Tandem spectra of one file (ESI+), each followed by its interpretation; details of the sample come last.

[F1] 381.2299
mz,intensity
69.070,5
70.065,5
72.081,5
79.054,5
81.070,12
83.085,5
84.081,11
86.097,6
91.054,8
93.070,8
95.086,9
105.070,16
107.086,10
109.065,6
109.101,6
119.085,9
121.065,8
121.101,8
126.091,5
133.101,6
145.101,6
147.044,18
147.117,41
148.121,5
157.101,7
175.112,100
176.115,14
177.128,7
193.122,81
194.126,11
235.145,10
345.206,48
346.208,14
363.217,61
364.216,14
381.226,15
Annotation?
Small ions: 157.101 C12H13+, 147.117 C11H15+, 145.101 C11H13+, 126.091 C7H12NO+, 121.065 C8H9O+, 119.085 C9H11+, 109.101 C8H13+, 109.065 C7H9O+, 107.086 C8H11+, 105.070 C8H9+, 95.086 C7H11+, 93.070 C7H9+, 91.054 C7H7+, 86.097 C5H12N+, 84.081 C5H10N+, 83.085 C6H11+, 81.070 C6H9+, 79.054 C6H7+, 72.081 C4H10N+, 70.065 C4H8N+, 69.070 C5H9+. Tentative formulas, best first: C22H29N4O2+ (84% of fragment height). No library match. Eluted at 186 s.

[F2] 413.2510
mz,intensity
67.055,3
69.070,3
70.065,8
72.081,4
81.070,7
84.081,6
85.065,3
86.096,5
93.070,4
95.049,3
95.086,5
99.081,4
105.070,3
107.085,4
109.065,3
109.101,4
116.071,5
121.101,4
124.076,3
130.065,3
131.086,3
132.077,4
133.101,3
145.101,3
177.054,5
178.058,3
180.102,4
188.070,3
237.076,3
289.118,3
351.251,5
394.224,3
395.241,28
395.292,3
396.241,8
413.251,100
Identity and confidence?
Precursor loses H2O to 395.241. Small ions: 145.101 C11H13+, 131.086 C10H11+, 130.065 C9H8N+, 124.076 C7H10NO+, 116.071 C5H10NO2+, 109.101 C8H13+, 109.065 C7H9O+, 107.085 C8H11+, 105.070 C8H9+, 99.081 C6H11O+, 95.086 C7H11+, 95.049 C6H7O+, 93.070 C7H9+, 86.096 C5H12N+, 85.065 C5H9O+, 84.081 C5H10N+, 81.070 C6H9+, 72.081 C4H10N+, 70.065 C4H8N+, 69.070 C5H9+, 67.055 C5H7+. Possible markers: 86.096 (leucine or isoleucine immonium), 84.081 (lysine or pipecolate immonium), 70.065 (proline immonium). Formula: undetermined. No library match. Eluted at 186 s.

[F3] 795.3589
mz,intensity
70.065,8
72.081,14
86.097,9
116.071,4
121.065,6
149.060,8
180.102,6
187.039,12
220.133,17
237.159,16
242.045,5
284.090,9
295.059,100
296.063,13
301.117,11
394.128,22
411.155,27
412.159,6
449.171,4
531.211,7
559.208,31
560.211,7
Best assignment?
Small ions: 121.065 C8H9O+, 86.097 C5H12N+, 72.081 C4H10N+, 70.065 C4H8N+. Formula: undetermined. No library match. Eluted at 187 s.

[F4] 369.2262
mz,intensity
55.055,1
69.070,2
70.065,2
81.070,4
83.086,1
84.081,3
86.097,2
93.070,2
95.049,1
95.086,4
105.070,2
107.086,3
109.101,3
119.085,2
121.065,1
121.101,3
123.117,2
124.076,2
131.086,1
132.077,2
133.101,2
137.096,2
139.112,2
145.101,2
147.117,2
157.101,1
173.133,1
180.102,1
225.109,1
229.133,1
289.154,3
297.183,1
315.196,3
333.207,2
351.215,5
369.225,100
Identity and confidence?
Precursor loses H2O to 351.215, 3 H2O to 315.196. Small ions: 173.133 C13H17+, 157.101 C12H13+, 147.117 C11H15+, 145.101 C11H13+, 139.112 C9H15O+, 137.096 C9H13O+, 131.086 C10H11+, 124.076 C7H10NO+, 123.117 C9H15+, 121.065 C8H9O+, 119.085 C9H11+, 109.101 C8H13+, 107.086 C8H11+, 105.070 C8H9+, 95.086 C7H11+, 93.070 C7H9+, 86.097 C5H12N+, 84.081 C5H10N+, 83.086 C6H11+, 81.070 C6H9+, 70.065 C4H8N+, 69.070 C5H9+, 55.055 C4H7+. Possible markers: 86.097 (leucine or isoleucine immonium), 84.081 (lysine or pipecolate immonium), 70.065 (proline immonium). Formula: undetermined. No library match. Eluted at 187 s.

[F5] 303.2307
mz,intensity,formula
55.055,6,C4H7+
67.055,7,C5H7+
69.070,8,C5H9+
81.070,23,C6H9+
83.086,7,C6H11+
91.054,6,C7H7+
93.070,11,C7H9+
95.086,31,C7H11+
105.070,27,C8H9+ (loss of C12H22O2)
107.086,14,C8H11+ (loss of C12H20O2)
109.101,22,C8H13+ (loss of C12H18O2)
119.085,28,C9H11+ (loss of C11H20O2)
121.101,15,
123.117,34,C9H15+ (loss of C11H16O2)
124.076,25,
131.085,6,C10H11+ (loss of C10H20O2)
133.101,34,
135.117,8,C10H15+ (loss of C10H16O2)
145.101,10,C11H13+ (loss of C9H18O2)
147.117,18,C11H15+ (loss of C9H16O2)
149.132,5,C11H17+ (loss of C9H14O2)
159.117,11,C12H15+ (loss of C8H16O2)
161.133,14,C12H17+ (loss of C8H14O2)
173.133,10,C13H17+ (loss of C7H14O2)
175.148,5,C13H19+ (loss of C7H12O2)
180.102,100,
181.106,12,
195.101,8,
199.148,5,C15H19+ (loss of C5H12O2)
209.153,6,C13H21O2+ (loss of C7H10)
225.147,10,
233.153,11,C15H21O2+ (loss of C5H10)
243.174,7,C17H23O+ (loss of C3H8O)
251.128,6,
257.190,5,C18H25O+ (loss of C2H6O)
303.232,36,precursor
Which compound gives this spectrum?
Ion formula probably C20H31O2+. Another ion of the same compound would help confirm this. (p = 0.76). Eluted at 188 s.

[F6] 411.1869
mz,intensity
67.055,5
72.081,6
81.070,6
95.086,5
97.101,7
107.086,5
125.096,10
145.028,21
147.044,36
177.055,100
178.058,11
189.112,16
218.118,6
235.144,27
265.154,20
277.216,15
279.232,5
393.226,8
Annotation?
Small ions: 125.096 C8H13O+, 107.086 C8H11+, 97.101 C7H13+, 95.086 C7H11+, 81.070 C6H9+, 72.081 C4H10N+. Tentative formulas, best first: C18H27N4O7+ (93% of fragment height). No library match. Eluted at 188 s.

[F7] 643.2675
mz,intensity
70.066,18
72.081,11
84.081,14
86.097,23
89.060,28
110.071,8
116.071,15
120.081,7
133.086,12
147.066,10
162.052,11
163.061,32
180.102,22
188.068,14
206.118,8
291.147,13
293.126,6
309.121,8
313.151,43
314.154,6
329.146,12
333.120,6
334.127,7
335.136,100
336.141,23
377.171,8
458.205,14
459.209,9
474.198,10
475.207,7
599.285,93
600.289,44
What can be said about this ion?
Small ions: 120.081 C8H10N+, 116.071 C5H10NO2+, 89.060 C4H9O2+, 86.097 C5H12N+, 84.081 C5H10N+, 72.081 C4H10N+, 70.066 C4H8N+. Possible markers: 89.060 (polyethylene glycol unit), 86.097 (leucine or isoleucine immonium), 70.066 (proline immonium). Formula: undetermined. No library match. Eluted at 189 s.

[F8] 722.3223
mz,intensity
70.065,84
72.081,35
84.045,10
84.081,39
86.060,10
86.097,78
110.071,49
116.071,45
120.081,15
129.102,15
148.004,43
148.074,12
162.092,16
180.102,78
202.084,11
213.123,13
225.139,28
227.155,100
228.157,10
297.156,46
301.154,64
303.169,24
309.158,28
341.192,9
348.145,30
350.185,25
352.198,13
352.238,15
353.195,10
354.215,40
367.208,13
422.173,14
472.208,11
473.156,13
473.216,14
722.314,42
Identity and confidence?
Small ions: 129.102 C6H13N2O+, 120.081 C8H10N+, 116.071 C5H10NO2+, 86.097 C5H12N+, 86.060 C4H8NO+, 84.081 C5H10N+, 84.045 C4H6NO+, 72.081 C4H10N+, 70.065 C4H8N+. Possible markers: 86.097 (leucine or isoleucine immonium), 84.081 (lysine or pipecolate immonium), 70.065 (proline immonium). Formula: undetermined. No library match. Eluted at 190 s.

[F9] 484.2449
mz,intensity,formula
70.065,5,C4H8N+
81.070,8,C6H9+
84.081,11,C5H10N+
86.097,5,C5H12N+
93.070,5,C7H9+
95.086,6,C7H11+
99.080,4,C6H11O+
105.070,4,C8H9+
107.086,6,C8H11+
109.101,5,C8H13+
110.071,6,C5H8N3+
119.086,5,C9H11+
121.101,4,
133.101,4,
140.068,10,
145.101,5,C11H13+
147.117,5,C11H15+
156.077,4,C6H10N3O2+
159.117,5,C12H15+
180.102,5,C10H14NO2+
341.149,4,C19H21N2O4+ (loss of C7H13NO2)
359.160,100,C19H23N2O5+ (loss of C7H11NO)
360.165,20,
484.246,9,precursor
Which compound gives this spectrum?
Ion formula probably C26H34N3O6+. Another ion of the same compound would help confirm this. (p = 0.59). Eluted at 190 s.

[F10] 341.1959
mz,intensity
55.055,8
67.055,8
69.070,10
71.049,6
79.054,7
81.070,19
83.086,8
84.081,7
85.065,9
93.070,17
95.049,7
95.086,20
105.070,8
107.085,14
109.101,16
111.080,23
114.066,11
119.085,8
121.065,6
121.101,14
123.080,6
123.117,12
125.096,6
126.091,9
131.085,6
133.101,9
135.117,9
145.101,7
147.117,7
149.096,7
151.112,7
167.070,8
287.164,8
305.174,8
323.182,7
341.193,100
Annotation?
Precursor loses 2 H2O to 305.174, 3 H2O to 287.164. Small ions: 147.117 C11H15+, 145.101 C11H13+, 135.117 C10H15+, 131.085 C10H11+, 126.091 C7H12NO+, 123.117 C9H15+, 119.085 C9H11+, 109.101 C8H13+, 107.085 C8H11+, 105.070 C8H9+, 95.086 C7H11+, 95.049 C6H7O+, 93.070 C7H9+, 85.065 C5H9O+, 84.081 C5H10N+, 83.086 C6H11+, 81.070 C6H9+, 79.054 C6H7+, 71.049 C4H7O+, 69.070 C5H9+, 67.055 C5H7+, 55.055 C4H7+. Possible markers: 84.081 (lysine or pipecolate immonium). Formula: undetermined. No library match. Eluted at 190 s.

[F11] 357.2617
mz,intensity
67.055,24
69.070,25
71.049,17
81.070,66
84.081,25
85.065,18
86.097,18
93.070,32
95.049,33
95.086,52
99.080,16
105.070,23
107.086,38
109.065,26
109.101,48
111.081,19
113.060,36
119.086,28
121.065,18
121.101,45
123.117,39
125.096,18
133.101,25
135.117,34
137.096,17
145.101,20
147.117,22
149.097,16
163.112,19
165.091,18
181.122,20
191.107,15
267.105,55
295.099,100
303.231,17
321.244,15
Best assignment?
Precursor loses 3 H2O to 303.231. Small ions: 149.097 C10H13O+, 147.117 C11H15+, 145.101 C11H13+, 135.117 C10H15+, 125.096 C8H13O+, 123.117 C9H15+, 121.065 C8H9O+, 119.086 C9H11+, 111.081 C7H11O+, 109.101 C8H13+, 107.086 C8H11+, 105.070 C8H9+, 99.080 C6H11O+, 95.086 C7H11+, 93.070 C7H9+, 86.097 C5H12N+, 85.065 C5H9O+, 84.081 C5H10N+, 81.070 C6H9+, 71.049 C4H7O+, 69.070 C5H9+, 67.055 C5H7+. Possible markers: 86.097 (leucine or isoleucine immonium), 84.081 (lysine or pipecolate immonium). Formula: undetermined. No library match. Eluted at 191 s.

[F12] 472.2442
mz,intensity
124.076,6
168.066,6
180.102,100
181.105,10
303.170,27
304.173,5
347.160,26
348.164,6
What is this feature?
Tentative formulas, best first: C25H34N3O6+ (90% of fragment height). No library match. Eluted at 191 s.

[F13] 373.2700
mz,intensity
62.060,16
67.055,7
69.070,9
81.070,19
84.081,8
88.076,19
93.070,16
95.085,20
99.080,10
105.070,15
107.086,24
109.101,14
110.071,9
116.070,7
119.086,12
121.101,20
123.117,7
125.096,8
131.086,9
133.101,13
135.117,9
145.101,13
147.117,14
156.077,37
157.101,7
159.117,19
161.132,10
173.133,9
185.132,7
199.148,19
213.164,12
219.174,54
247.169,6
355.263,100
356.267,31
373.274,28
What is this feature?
Small ions: 173.133 C13H17+, 161.132 C12H17+, 159.117 C12H15+, 157.101 C12H13+, 147.117 C11H15+, 145.101 C11H13+, 135.117 C10H15+, 131.086 C10H11+, 125.096 C8H13O+, 123.117 C9H15+, 119.086 C9H11+, 116.070 C5H10NO2+, 109.101 C8H13+, 107.086 C8H11+, 105.070 C8H9+, 95.085 C7H11+, 93.070 C7H9+, 88.076 C4H10NO+, 84.081 C5H10N+, 81.070 C6H9+, 69.070 C5H9+, 67.055 C5H7+, 62.060 C2H8NO+. Formula: undetermined. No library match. Eluted at 192 s.

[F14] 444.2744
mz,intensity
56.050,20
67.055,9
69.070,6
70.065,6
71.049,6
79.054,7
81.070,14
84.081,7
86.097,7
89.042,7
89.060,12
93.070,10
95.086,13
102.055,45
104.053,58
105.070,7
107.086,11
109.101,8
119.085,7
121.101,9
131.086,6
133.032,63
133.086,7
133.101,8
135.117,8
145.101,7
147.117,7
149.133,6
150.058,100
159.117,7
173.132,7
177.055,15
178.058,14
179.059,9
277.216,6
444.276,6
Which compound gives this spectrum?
Small ions: 173.132 C13H17+, 159.117 C12H15+, 149.133 C11H17+, 147.117 C11H15+, 145.101 C11H13+, 135.117 C10H15+, 131.086 C10H11+, 119.085 C9H11+, 109.101 C8H13+, 107.086 C8H11+, 105.070 C8H9+, 102.055 C4H8NO2+, 95.086 C7H11+, 93.070 C7H9+, 89.060 C4H9O2+, 86.097 C5H12N+, 84.081 C5H10N+, 81.070 C6H9+, 79.054 C6H7+, 71.049 C4H7O+, 70.065 C4H8N+, 69.070 C5H9+, 67.055 C5H7+, 56.050 C3H6N+. Formula: undetermined. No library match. Eluted at 192 s.

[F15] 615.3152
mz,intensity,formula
146.058,13,C7H9NNaO+
148.073,29,C7H11NNaO+
156.078,5,C9H11NNa+
158.094,5,C9H13NNa+
188.068,6,C9H11NNaO2+
189.076,11,C8H13O5+
190.084,34,C9H13NNaO2+
202.084,100,C10H13NNaO2+
203.087,9,
227.154,5,C15H19N2+
255.185,6,C17H23N2+
279.147,7,C16H20N2NaO+
281.162,9,
307.141,7,
313.151,27,
314.155,5,
315.167,16,
321.157,8,
322.164,9,
325.152,25,
326.155,5,
327.167,7,
365.147,16,
366.154,30,
367.161,10,
374.221,4,
446.243,4,
490.231,22,
491.238,18,C26H34N3NaO5+•
492.246,13,C26H35N3NaO5+ (loss of C7H9NO)
615.315,60,precursor
What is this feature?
Tentatively Urobilinogen, CCC1=C(C)C(Cc2[nH]c(Cc3[nH]c(CC4NC(=O)C(C)=C4CC)c(C)c3CCC(=O)O)c(CCC(=O)O)c2C)NC1=O (C33H44N4O6, [M+Na]+). Class: Tetrapyrroles and derivatives. (p = 0.64). Eluted at 193 s.
Ranked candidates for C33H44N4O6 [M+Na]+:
- Urobilinogen, CCC1=C(C)C(Cc2[nH]c(Cc3[nH]c(CC4NC(=O)C(C)=C4CC)c(C)c3CCC(=O)O)c(CCC(=O)O)c2C)NC1=O (64%)
- CCC1=C(C)C(Cc2[nH]c(Cc3[nH]c(CC4NC(=O)C(CC)=C4C)c(C)c3CCC(=O)O)c(CCC(=O)O)c2C)NC1=O (4%)
- something else (32%)

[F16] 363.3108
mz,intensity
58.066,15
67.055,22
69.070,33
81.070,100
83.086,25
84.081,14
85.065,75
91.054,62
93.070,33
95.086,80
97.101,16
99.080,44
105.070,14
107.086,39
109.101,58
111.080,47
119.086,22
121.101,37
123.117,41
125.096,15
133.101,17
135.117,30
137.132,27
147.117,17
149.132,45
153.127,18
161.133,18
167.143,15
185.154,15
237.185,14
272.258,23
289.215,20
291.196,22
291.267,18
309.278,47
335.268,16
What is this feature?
Precursor loses 3 H2O to 309.278. Small ions: 161.133 C12H17+, 149.132 C11H17+, 147.117 C11H15+, 137.132 C10H17+, 135.117 C10H15+, 125.096 C8H13O+, 123.117 C9H15+, 119.086 C9H11+, 109.101 C8H13+, 107.086 C8H11+, 105.070 C8H9+, 97.101 C7H13+, 95.086 C7H11+, 93.070 C7H9+, 91.054 C7H7+, 85.065 C5H9O+, 84.081 C5H10N+, 83.086 C6H11+, 81.070 C6H9+, 69.070 C5H9+, 67.055 C5H7+, 58.066 C3H8N+. Possible markers: 91.054 (benzyl or tropylium). Formula: undetermined. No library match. Eluted at 198 s.

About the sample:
Organism: Mus musculus
MS platform: Q Exactive
Study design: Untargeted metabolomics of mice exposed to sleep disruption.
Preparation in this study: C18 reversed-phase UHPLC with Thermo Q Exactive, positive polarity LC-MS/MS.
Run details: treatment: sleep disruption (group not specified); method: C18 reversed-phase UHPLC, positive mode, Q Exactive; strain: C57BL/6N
Title: ONR MouseStudy
